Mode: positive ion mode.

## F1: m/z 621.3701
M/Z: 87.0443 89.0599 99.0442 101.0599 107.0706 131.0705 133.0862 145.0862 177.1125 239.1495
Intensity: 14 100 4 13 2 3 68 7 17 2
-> Ion formula probably C27H57O15+. It comes off at 261 s.
Fragment ions: 87.0443 C4H7O2+; 89.0599 C4H9O2+; 101.0599 C5H9O2+; 145.0862 C7H13O3+; 177.1125 C8H17O4+

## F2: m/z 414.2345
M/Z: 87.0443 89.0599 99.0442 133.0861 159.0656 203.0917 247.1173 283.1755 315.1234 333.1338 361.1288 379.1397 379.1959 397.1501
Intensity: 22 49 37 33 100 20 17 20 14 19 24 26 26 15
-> C17H36NO10+; most likely C17H32O10 as [M+NH4]+. No structure assigned. A better scan would help confirm this. It comes off at 262 s.
Structure candidates for C17H32O10 [M+NH4]+, most likely first: O=C(O)CCCC(=O)OCCOCCOCCOCCOCCOCCO (in silico) (0.13); other (0.87)
Fragment ions: 87.0443 C4H7O2+; 89.0599 C4H9O2+; 99.0442 C5H7O2+; 159.0656 C7H11O4+; 203.0917 C9H15O5+; 283.1755 C12H27O7+

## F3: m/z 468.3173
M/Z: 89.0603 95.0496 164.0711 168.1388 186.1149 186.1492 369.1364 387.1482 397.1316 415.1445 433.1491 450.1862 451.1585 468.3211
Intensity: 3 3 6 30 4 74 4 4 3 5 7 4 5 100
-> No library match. Tentative formulas, best first: C22H46NO9+ (score 0.40, explains 44%). Fragments with one fitting formula: 168.1388 C10H18NO+. It comes off at 263 s.

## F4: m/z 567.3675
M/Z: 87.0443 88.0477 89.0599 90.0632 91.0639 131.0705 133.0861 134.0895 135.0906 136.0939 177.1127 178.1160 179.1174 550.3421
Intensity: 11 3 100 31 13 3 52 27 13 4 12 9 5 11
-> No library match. No formula scored well. Losses from the precursor: NH3 to 550.3421. Fragments with one fitting formula: 89.0599 C4H9O2+, 87.0443 C4H7O2+. Commonly read as 89.0599 (polyethylene glycol unit), though other structures fit. It comes off at 266 s.

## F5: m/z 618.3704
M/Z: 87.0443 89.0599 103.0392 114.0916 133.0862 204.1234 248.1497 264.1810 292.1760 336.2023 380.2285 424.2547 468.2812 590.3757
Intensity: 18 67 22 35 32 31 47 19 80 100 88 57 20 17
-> C27H56NO14+; most likely C27H55NO14 as [M+H]+. No structure assigned. It comes off at 267 s.
Fragment ions: 87.0443 C4H7O2+; 89.0599 C4H9O2+; 103.0392 C4H7O3+; 114.0916 C6H12NO+; 204.1234 C9H18NO4+; 248.1497 C11H22NO5+; 264.1810 C12H26NO5+; 292.1760 C13H26NO6+; 336.2023 C15H30NO7+; 380.2285 C17H34NO8+; 424.2547 C19H38NO9+; 468.2812 C21H42NO10+; 590.3757 C26H56NO13+ (loss of CO)

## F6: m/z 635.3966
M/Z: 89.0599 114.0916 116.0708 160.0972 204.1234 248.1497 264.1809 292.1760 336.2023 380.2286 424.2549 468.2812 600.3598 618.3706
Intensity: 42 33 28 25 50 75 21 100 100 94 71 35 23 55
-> Ion formula probably C27H59N2O14+. Another ion of the same compound would help confirm this. It comes off at 267 s.
Fragment ions: 89.0599 C4H9O2+; 114.0916 C6H12NO+; 116.0708 C5H10NO2+; 160.0972 C7H14NO3+; 204.1234 C9H18NO4+; 248.1497 C11H22NO5+; 264.1809 C12H26NO5+; 292.1760 C13H26NO6+; 336.2023 C15H30NO7+; 600.3598 C27H54NO13+ (loss of H2O + NH3); 618.3706 C27H56NO14+ (loss of NH3)

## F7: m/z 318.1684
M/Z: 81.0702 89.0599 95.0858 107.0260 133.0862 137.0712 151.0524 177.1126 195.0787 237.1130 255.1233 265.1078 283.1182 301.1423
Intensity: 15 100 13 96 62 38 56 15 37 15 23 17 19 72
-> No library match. No formula scored well. Losses from the precursor: NH3 to 301.1423. Fragments with one fitting formula: 137.0712 C7H9N2O+, 95.0858 C7H11+, 89.0599 C4H9O2+, 81.0702 C6H9+. Commonly read as 89.0599 (polyethylene glycol unit), though other structures fit. It comes off at 269 s.

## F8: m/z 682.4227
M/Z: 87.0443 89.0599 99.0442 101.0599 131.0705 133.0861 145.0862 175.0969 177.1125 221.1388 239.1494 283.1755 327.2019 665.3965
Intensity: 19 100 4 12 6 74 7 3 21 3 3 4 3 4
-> C29H64NO16+; most likely C29H60O16 as [M+NH4]+. No structure assigned. It comes off at 270 s.
Structure candidates for C29H60O16 [M+NH4]+, most likely first: OCCOCCOCCOCCOCCOCCOCCOCC(O)COCCOCCOCCOCCOCCOCCO (in silico) (0.09); COC(O)COCCOCCOCCOCCOCCOCCOCCOCCOCCOCCOCCOCCOCCO (0.05); OCCOCCOCCOCCOCCOCCOCC(O)CC(O)COCCOCCOCCOCCOCCOCCO (in silico) (0.03); other (0.83)
Fragment ions: 87.0443 C4H7O2+; 89.0599 C4H9O2+; 101.0599 C5H9O2+; 131.0705 C6H11O3+; 145.0862 C7H13O3+; 177.1125 C8H17O4+; 665.3965 C29H61O16+ (loss of NH3)

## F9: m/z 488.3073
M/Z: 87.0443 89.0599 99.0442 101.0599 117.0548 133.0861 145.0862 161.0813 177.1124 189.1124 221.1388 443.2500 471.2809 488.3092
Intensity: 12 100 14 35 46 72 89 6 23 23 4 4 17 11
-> Tentatively CCOC(=O)CCOCCOCCOCCOCCOCCOCCOCCOCCO (C21H42O11, [M+NH4]+). It comes off at 271 s.
Structure candidates for C21H42O11 [M+NH4]+, most likely first: CCOC(=O)CCOCCOCCOCCOCCOCCOCCOCCOCCO (0.63); other (0.37)
Fragment ions: 87.0443 C4H7O2+; 89.0599 C4H9O2+; 99.0442 C5H7O2+; 101.0599 C5H9O2+; 117.0548 C5H9O3+; 145.0862 C7H13O3+; 161.0813 C7H13O4+; 177.1124 C8H17O4+; 189.1124 C9H17O4+; 443.2500 C19H39O11+ (loss of C2H7N); 471.2809 C21H43O11+ (loss of NH3); 488.3092 C21H46NO11+ precursor

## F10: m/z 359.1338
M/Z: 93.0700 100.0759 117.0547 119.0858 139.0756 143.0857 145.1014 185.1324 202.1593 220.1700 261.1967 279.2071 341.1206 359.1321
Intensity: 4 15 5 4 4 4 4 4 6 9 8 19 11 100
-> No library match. No formula scored well. Fragments with one fitting formula: 145.1014 C11H13+, 143.0857 C11H11+, 139.0756 C8H11O2+, 119.0858 C9H11+, 117.0547 C5H9O3+, 100.0759 C5H10NO+, 93.0700 C7H9+. It comes off at 271 s.

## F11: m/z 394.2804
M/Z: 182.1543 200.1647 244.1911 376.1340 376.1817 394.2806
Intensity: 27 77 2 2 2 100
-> Likely O=C(CCCCCCCCO)NCCOCCOCCOCCOCCO (C19H39NO7, [M+H]+). It comes off at 274 s.
Structure candidates for C19H39NO7 [M+H]+, most likely first: O=C(CCCCCCCCO)NCCOCCOCCOCCOCCO (0.72); other (0.28)
Fragment ions: 182.1543 C11H20NO+; 200.1647 C11H22NO2+; 394.2806 C19H40NO7+ precursor

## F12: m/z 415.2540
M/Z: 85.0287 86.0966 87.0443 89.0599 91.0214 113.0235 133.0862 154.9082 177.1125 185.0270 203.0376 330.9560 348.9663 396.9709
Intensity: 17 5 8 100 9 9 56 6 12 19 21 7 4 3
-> Likely Nonaethylene glycol, OCCOCCOCCOCCOCCOCCOCCOCCOCCO (C18H38O10, [M+H]+). It comes off at 275 s.
Structure candidates for C18H38O10 [M+H]+, most likely first: Nonaethylene glycol, OCCOCCOCCOCCOCCOCCOCCOCCOCCO (0.73); other (0.27)
Fragment ions: 85.0287 C4H5O2+; 87.0443 C4H7O2+; 89.0599 C4H9O2+; 113.0235 C5H5O3+; 177.1125 C8H17O4+

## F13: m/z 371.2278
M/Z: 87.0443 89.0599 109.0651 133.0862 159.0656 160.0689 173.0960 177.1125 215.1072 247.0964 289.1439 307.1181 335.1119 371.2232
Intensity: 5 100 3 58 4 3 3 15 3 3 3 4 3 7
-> Tentatively Octaethylene glycol, OCCOCCOCCOCCOCCOCCOCCOCCO (C16H34O9, [M+H]+). It comes off at 275 s.
Structure candidates for C16H34O9 [M+H]+, most likely first: Octaethylene glycol, OCCOCCOCCOCCOCCOCCOCCOCCO (0.63); other (0.37)
Fragment ions: 87.0443 C4H7O2+; 89.0599 C4H9O2+; 159.0656 C7H11O4+; 177.1125 C8H17O4+

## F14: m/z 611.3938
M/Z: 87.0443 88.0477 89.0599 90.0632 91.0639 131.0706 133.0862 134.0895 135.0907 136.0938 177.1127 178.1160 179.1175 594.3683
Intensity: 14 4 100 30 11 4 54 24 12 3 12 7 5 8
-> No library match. No formula scored well. Fragments with one fitting formula: 89.0599 C4H9O2+, 87.0443 C4H7O2+. Commonly read as 89.0599 (polyethylene glycol unit), though other structures fit. It comes off at 276 s.

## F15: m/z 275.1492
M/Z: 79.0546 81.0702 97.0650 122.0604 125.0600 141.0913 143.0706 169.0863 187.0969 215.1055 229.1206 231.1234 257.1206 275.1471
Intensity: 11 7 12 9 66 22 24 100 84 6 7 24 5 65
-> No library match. Tentative formulas, best first: C13H23O6+ (score 0.77, explains 81%). The first would be C13H22O6 as [M+H]+. If C13H23O6+: assigned ions: 231.1234 C11H19O5+, 187.0969 C9H15O4+, 169.0863 C9H13O3+, 143.0706 C7H11O3+, 141.0913 C8H13O2+, 125.0600 C7H9O2+, 97.0650 C6H9O+, 81.0702 C6H9+, 79.0546 C6H7+. It comes off at 277 s.

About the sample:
Source given for the study: environmental samples
Acquired on: Q Exactive
Study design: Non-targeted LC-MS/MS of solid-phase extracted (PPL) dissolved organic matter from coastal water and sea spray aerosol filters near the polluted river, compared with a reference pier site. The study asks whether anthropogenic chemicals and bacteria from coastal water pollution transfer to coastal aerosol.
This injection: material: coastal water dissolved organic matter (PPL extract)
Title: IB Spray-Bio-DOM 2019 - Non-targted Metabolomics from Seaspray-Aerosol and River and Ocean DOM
